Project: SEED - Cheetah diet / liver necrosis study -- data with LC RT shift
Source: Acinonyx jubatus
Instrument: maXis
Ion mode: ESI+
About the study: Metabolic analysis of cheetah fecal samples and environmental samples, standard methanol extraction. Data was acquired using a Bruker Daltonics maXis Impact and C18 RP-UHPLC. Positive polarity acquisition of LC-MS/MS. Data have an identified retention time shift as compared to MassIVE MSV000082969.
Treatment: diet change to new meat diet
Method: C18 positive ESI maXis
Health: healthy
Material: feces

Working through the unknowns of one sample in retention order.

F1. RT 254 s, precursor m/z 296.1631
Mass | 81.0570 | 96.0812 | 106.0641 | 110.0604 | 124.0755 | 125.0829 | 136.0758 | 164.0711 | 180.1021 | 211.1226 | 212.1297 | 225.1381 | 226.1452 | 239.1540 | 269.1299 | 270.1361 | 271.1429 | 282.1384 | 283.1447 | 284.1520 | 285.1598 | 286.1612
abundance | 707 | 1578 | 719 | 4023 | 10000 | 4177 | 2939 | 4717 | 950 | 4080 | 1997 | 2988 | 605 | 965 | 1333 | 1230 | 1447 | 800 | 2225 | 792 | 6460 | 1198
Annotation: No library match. No confident formula. Fragments with one fitting formula: 136.0758 C8H10NO+, 124.0755 C7H10NO+, 110.0604 C6H8NO+, 96.0812 C6H10N+. Possible markers: 136.0758 (tyrosine immonium).

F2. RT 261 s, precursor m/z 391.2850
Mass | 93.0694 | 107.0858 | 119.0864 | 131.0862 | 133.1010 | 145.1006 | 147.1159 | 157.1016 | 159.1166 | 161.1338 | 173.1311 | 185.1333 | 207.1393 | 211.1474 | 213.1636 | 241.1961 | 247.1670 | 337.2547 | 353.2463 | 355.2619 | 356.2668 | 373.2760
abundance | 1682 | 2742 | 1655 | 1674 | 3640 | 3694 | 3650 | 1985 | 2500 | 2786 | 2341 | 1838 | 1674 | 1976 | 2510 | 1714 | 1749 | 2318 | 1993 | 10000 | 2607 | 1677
assignment | C7H9+ | C8H11+ | C9H11+ | C10H11+ | C10H13+ | C11H13+ | C11H15+ | C12H13+ | C12H15+ | - | - | C14H17+ | - | C16H19+ | C16H21+ | C18H25+ | - | - | - | - | - | -
Annotation: Composition C24H39O4+; not identified further. Class: Steroids and steroid derivatives. (p = 1.00)

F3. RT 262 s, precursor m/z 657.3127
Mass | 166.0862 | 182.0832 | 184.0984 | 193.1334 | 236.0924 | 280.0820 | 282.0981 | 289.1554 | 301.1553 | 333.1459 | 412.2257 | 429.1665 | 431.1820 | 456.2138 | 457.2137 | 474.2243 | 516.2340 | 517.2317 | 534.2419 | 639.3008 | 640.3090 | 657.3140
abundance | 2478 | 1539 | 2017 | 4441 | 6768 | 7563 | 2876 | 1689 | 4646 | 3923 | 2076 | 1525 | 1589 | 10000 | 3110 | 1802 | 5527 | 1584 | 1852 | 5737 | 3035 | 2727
assignment | C9H12NO2+ | C12H10N2+• | - | C11H17N2O+ | C12H14NO4+ | C13H14NO6+ | C13H16NO6+ | C16H21N2O3+ | C17H21N2O3+ | - | - | C22H25N2O7+ | C22H27N2O7+ | C24H30N3O6+ | - | C24H32N3O7+ | C26H34N3O8+ | C27H35NO9+• | - | C33H43N4O9+ (loss of H2O) | C33H44N4O9+• | C33H45N4O10+ precursor
Annotation: Ion formula probably C33H45N4O10+. Another ion of the same compound would help confirm this. (p = 0.62)

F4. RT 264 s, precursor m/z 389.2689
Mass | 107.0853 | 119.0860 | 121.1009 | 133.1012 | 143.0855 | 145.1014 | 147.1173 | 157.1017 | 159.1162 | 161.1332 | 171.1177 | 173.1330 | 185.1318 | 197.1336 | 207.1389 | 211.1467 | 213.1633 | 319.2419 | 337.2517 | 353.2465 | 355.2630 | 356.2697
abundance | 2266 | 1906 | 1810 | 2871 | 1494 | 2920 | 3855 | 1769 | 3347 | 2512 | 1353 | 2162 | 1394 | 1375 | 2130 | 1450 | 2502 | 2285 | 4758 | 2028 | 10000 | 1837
assignment | C8H11+ | C9H11+ | C9H13+ | C10H13+ | C11H11+ | C11H13+ | C11H15+ | C12H13+ | C12H15+ | C12H17+ | C13H15+ | C13H17+ | C14H17+ | - | C13H19O2+ | - | C16H21+ | - | - | - | - | -
Annotation: Composition C24H37O4+; not identified further. Class: Steroids and steroid derivatives. (p = 0.99)

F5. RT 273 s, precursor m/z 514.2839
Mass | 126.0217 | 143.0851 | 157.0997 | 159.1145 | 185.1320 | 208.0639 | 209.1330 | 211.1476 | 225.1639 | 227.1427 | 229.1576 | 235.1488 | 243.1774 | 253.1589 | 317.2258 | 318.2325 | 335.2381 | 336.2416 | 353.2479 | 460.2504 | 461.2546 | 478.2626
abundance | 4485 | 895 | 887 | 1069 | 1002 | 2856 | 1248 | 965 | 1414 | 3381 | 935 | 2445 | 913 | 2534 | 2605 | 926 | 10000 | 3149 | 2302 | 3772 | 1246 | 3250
assignment | C2H8NO3S+ | C11H11+ | - | - | C14H17+ | C7H14NO4S+ | C16H17+ | C16H19+ | C17H21+ | C16H19O+ | - | C18H19+ | C14H27OS+ | C18H21O+ | C24H29+ | - | - | - | C24H33O2+ | C26H38NO4S+ (loss of 3 H2O) | - | C26H40NO5S+ (loss of 2 H2O)
Annotation: Composition C26H44NO7S+; not identified further. Class: Steroids and steroid derivatives. (p = 1.00)

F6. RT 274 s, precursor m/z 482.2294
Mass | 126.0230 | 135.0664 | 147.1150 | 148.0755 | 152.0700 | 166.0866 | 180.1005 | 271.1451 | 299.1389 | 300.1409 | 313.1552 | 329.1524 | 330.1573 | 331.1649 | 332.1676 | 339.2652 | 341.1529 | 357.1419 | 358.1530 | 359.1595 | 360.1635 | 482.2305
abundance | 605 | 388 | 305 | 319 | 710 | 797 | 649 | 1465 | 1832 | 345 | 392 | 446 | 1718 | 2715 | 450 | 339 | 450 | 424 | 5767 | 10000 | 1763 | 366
assignment | - | - | - | - | C8H10NO2+ | C9H12NO2+ | - | C16H19N2O2+ | C17H19N2O3+ | - | - | - | C18H22N2O4+• | C18H23N2O4+ | - | - | C24H21O2+ | - | C19H22N2O5+• | C19H23N2O5+ | - | C26H32N3O6+ precursor
Annotation: Ion C26H32N3O6+, likely [M+H]+ of C26H31N3O6; structure open. Class: Tetrapyrroles and derivatives. (p = 0.78)

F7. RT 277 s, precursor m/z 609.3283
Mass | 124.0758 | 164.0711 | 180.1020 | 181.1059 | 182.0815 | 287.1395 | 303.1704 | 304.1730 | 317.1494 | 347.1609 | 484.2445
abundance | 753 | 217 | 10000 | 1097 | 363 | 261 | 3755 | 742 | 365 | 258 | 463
assignment | C7H10NO+ | - | C10H14NO2+ | - | - | - | C17H23N2O3+ | - | - | - | C26H34N3O6+
Annotation: Ion C33H45N4O7+, likely [M+H]+ of C33H44N4O7; structure open. Class: Tetrapyrroles and derivatives. (p = 0.87).
Ranked candidates for C33H44N4O7 [M+H]+: 0.30 CCC1=C(C)C(Cc2[nH]c(Cc3[nH]c(CC4NC(=O)C(C)=C4CCO)c(C)c3CCC(=O)O)c(CCC(=O)O)c2C)NC1=O; 0.04 CC=C1C(=O)NC(Cc2[nH]c(Cc3[nH]c(=CC4NC(=O)C(C)C4CC)c(=CO)c3CCC(=O)O)c(CCC(=O)O)c2C)C1C; 0.04 CCC1C(=O)NC(Cc2[nH]c(Cc3[nH]c(C=C4NC(=O)C(C)C4CC)c(C)c3CCC(=O)O)c(CCC(=O)O)c2C)C1=CO; 0.62 something else

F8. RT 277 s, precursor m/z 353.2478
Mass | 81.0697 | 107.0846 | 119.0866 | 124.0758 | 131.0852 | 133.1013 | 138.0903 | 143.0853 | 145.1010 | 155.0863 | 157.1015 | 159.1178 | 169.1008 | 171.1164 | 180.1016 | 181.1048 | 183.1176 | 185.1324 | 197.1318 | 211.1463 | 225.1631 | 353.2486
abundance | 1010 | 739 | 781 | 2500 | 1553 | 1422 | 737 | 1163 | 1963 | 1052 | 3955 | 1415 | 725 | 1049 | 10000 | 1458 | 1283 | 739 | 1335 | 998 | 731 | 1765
assignment | C6H9+ | C8H11+ | - | - | C10H11+ | C10H13+ | - | C11H11+ | C11H13+ | C12H11+ | C12H13+ | C12H15+ | C13H13+ | C13H15+ | - | - | C14H15+ | C14H17+ | C15H17+ | - | C17H21+ | C24H33O2+ precursor
Annotation: Ion C24H33O2+, likely [M+H-2H2O]+ of C24H36O4; structure open. Class: Steroids and steroid derivatives. (p = 0.86)

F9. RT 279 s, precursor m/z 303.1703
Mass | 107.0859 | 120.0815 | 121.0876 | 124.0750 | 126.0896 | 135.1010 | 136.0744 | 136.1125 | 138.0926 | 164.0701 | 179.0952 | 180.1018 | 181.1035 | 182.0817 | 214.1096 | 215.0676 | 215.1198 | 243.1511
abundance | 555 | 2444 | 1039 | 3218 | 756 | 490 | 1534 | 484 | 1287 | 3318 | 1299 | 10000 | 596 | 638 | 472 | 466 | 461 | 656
assignment | C8H11+ | C8H10N+ | - | C7H10NO+ | - | C6H15O3+ | - | C9H14N+ | - | C9H10NO2+ | - | C10H14NO2+ | - | C9H12NO3+ | - | - | - | -
Annotation: Ion formula probably C17H23N2O3+. (p = 0.53)

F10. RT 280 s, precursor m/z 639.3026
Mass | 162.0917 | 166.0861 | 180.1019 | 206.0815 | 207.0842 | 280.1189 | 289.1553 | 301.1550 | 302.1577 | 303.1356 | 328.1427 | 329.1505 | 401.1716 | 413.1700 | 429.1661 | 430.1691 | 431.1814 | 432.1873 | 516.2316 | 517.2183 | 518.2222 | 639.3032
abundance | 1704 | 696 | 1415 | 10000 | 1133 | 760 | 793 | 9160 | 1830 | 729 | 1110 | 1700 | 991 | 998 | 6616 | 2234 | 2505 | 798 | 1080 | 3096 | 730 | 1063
assignment | C10H12NO+ | C9H12NO2+ | C10H14NO2+ | C11H12NO3+ | - | C14H18NO5+ | C16H21N2O3+ | C17H21N2O3+ | - | - | C18H20N2O4+• | C18H21N2O4+ | C21H25N2O6+ | C22H25N2O6+ | C22H25N2O7+ | - | C22H27N2O7+ | - | - | C26H33N2O9+ | - | C33H43N4O9+ precursor
Annotation: Ion C33H43N4O9+, likely [M+H]+ of C33H42N4O9; structure open. Class: Tetrapyrroles and derivatives. This scan alone may not settle the call. (p = 0.71)

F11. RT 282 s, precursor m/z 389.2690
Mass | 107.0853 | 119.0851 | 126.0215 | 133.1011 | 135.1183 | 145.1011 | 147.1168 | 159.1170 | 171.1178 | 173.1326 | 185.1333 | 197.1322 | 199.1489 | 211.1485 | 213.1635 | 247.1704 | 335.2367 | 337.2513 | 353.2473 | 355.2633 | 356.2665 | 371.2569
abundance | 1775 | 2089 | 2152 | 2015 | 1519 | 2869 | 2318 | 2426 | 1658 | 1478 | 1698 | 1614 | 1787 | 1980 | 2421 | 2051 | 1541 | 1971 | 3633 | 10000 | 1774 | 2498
assignment | C8H11+ | C9H11+ | - | C10H13+ | - | C11H13+ | C11H15+ | C12H15+ | C13H15+ | C13H17+ | C14H17+ | C15H17+ | C15H19+ | C16H19+ | C16H21+ | - | C24H31O+ (loss of 3 H2O) | - | C24H33O2+ (loss of 2 H2O) | - | - | -
Annotation: Composition C24H37O4+; not identified further. Class: Steroids and steroid derivatives. (p = 1.00)

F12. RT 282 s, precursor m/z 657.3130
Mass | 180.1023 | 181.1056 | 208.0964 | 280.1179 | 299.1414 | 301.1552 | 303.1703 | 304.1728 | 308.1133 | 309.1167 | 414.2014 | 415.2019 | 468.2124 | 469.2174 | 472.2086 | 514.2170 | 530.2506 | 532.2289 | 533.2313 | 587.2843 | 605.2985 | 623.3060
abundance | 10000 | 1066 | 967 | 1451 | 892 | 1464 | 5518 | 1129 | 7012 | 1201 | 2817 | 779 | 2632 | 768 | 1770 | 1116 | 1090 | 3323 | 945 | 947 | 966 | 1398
assignment | C10H14NO2+ | - | C11H14NO3+ | C14H18NO5+ | - | C17H21N2O3+ | C17H23N2O3+ | - | C15H18NO6+ | - | C22H28N3O5+ | - | C25H30N3O6+ | - | C24H30N3O7+ | - | C27H36N3O8+ | C26H34N3O9+ | - | - | - | -
Annotation: Ion formula probably C33H45N4O10+. Another ion of the same compound would help confirm this. (p = 0.66)

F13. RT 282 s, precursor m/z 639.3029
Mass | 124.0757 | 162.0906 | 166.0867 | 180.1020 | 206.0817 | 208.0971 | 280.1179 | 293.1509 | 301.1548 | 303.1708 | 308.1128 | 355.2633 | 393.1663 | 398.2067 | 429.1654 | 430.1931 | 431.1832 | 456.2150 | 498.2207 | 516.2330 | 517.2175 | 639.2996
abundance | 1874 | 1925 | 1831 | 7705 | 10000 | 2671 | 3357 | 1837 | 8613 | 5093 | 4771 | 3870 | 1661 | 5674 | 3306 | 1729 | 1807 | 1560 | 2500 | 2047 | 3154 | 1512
assignment | C7H10NO+ | C10H12NO+ | C9H12NO2+ | C10H14NO2+ | C11H12NO3+ | C11H14NO3+ | C14H18NO5+ | - | C17H21N2O3+ | C17H23N2O3+ | C15H18NO6+ | C24H35O2+ | C19H25N2O7+ | C22H28N3O4+ | C22H25N2O7+ | C31H26O2+• | C25H25N3O4+• | - | - | C26H34N3O8+ | C26H33N2O9+ | C33H43N4O9+ precursor
Annotation: Ion C33H43N4O9+, likely [M+H]+ of C33H42N4O9; structure open. Class: Tetrapyrroles and derivatives. This scan alone may not settle the call. (p = 0.71)

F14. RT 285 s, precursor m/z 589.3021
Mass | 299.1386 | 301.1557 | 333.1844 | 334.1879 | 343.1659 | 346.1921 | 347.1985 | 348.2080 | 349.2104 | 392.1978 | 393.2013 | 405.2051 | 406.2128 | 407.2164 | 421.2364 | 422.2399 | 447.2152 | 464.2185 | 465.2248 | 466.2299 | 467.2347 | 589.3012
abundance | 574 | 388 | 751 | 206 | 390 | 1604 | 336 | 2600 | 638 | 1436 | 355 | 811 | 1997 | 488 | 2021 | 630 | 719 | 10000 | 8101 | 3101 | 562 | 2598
assignment | C17H19N2O3+ | - | C23H25O2+ | - | - | C22H24N3O+ | - | C22H26N3O+ | - | C23H26N3O3+ | - | - | C24H28N3O3+ | - | - | - | - | C26H30N3O5+ | C26H31N3O5+• | - | - | C33H41N4O6+ precursor
Annotation: Ion C33H41N4O6+, likely [M+H]+ of C33H40N4O6; structure open. Class: Tetrapyrroles and derivatives. (p = 0.87).
Ranked candidates for C33H40N4O6 [M+H]+: 0.13 CC=C1C(=CC2=NC(=Cc3[nH]c(CC4NC(=O)C(CC)=C4C)c(C)c3CCC(=O)O)C(CCC(=O)O)=C2C)NC(=O)C1C (in silico); 0.87 something else

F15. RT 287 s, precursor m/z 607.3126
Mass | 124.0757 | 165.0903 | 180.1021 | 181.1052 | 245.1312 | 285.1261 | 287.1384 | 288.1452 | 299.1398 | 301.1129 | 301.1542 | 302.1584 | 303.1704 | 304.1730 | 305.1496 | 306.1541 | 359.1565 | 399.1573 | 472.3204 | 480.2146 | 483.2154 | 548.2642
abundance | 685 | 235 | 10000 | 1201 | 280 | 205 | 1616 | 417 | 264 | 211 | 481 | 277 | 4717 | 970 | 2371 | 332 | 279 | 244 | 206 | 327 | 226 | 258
assignment | C7H10NO+ | - | C10H14NO2+ | - | - | - | C16H19N2O3+ | C13H22NO6+ | - | - | C17H21N2O3+ | - | C17H23N2O3+ | - | C16H21N2O4+ | - | - | - | - | - | - | -
Annotation: Ion formula probably C33H43N4O7+. Class: Tetrapyrroles and derivatives. (p = 0.82)

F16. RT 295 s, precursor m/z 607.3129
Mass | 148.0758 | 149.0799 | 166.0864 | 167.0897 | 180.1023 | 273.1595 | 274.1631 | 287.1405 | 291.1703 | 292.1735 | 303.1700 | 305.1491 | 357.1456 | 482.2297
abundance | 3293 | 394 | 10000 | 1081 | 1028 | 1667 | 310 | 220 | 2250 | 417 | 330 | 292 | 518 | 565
assignment | C9H10NO+ | - | C9H12NO2+ | - | C10H14NO2+ | C16H21N2O2+ | - | - | C16H23N2O3+ | - | - | - | C19H21N2O5+ | C26H32N3O6+
Annotation: Ion C33H43N4O7+, likely [M+H]+ of C33H42N4O7; structure open. Class: Tetrapyrroles and derivatives. (p = 0.73)

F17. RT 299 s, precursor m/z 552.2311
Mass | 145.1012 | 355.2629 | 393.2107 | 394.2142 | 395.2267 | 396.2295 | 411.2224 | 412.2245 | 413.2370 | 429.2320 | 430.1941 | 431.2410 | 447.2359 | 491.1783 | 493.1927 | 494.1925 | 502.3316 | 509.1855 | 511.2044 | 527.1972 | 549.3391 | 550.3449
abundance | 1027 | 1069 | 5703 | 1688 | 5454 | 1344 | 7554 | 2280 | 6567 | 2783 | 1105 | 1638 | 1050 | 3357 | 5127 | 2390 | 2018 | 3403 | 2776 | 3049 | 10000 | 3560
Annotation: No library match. No confident formula. Fragments with one fitting formula: 145.1012 C11H13+.

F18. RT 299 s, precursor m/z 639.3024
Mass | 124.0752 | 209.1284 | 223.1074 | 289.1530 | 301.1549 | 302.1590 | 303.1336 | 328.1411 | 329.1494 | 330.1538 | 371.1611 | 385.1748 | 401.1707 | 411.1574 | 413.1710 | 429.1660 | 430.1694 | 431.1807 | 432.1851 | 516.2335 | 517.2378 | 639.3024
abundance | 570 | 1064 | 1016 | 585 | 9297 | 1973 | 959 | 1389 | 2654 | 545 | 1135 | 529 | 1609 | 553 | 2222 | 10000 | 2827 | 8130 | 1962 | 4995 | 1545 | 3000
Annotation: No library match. Ranked ion formulas (unconfirmed): C33H43N4O9+ (score 0.23, explains 91%).

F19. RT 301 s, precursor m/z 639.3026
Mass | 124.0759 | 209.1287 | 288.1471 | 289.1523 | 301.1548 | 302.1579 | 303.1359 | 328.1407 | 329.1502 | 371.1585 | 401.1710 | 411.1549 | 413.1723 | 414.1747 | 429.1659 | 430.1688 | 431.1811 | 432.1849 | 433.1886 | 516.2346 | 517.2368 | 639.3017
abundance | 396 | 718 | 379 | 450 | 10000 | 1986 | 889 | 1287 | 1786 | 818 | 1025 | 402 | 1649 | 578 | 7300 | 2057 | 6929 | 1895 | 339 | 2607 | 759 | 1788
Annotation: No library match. Ranked ion formulas (unconfirmed): C33H43N4O9+ (score 0.23, explains 92%).

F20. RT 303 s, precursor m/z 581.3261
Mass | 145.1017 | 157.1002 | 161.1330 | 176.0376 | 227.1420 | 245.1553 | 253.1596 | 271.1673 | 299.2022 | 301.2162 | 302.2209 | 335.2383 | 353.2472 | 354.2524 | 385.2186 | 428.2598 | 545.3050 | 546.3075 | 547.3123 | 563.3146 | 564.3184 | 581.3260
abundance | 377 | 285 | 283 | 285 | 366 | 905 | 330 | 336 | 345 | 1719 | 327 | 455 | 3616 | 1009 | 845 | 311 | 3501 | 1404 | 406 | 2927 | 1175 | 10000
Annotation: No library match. No confident formula. Mass differences fit H2O to 563.3146, 2 H2O to 545.3050.

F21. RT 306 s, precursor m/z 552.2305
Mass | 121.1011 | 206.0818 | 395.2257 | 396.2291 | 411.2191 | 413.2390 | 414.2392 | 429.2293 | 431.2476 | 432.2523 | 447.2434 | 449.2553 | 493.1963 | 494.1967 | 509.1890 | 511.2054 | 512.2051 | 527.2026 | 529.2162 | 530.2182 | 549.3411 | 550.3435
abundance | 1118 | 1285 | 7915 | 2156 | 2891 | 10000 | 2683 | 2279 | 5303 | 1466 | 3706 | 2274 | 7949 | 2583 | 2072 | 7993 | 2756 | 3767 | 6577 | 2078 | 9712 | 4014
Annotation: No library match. No confident formula. Fragments with one fitting formula: 121.1011 C9H13+.

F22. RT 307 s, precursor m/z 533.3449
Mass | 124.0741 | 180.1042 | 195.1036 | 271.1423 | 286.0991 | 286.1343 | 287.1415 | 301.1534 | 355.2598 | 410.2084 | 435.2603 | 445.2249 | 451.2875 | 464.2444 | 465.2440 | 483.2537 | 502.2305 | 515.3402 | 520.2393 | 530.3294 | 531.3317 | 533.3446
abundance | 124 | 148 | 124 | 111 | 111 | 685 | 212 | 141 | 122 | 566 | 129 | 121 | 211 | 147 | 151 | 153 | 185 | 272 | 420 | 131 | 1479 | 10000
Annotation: Ion formula probably C29H50NaO7+.
